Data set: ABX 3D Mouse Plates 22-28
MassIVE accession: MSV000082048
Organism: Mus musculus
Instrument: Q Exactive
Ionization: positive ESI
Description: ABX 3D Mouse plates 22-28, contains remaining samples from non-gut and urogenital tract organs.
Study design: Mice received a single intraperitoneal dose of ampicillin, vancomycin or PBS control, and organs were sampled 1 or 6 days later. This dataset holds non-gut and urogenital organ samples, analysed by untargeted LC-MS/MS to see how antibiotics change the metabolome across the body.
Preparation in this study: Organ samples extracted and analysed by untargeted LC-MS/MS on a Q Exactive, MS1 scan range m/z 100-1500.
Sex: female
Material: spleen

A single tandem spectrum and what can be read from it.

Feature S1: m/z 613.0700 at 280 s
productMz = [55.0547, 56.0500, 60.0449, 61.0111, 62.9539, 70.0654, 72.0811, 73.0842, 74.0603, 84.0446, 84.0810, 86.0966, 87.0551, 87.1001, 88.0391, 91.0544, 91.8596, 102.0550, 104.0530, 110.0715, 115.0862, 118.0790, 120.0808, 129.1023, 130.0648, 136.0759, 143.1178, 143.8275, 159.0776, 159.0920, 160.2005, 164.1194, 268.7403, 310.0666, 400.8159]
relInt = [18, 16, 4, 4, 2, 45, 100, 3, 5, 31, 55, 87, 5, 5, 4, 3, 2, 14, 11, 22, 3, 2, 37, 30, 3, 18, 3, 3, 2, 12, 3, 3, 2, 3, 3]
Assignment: Small ions: 159.0920 C10H11N2+, 136.0759 C8H10NO+, 129.1023 C6H13N2O+, 120.0808 C8H10N+, 110.0715 C5H8N3+, 102.0550 C4H8NO2+, 87.0551 C3H7N2O+, 86.0966 C5H12N+, 84.0810 C5H10N+, 84.0446 C4H6NO+, 74.0603 C3H8NO+, 72.0811 C4H10N+, 70.0654 C4H8N+, 56.0500 C3H6N+, 55.0547 C4H7+. Possible markers: 136.0759 (tyrosine immonium), 120.0808 (phenylalanine immonium), 110.0715 (histidine immonium). No formula scored well. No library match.
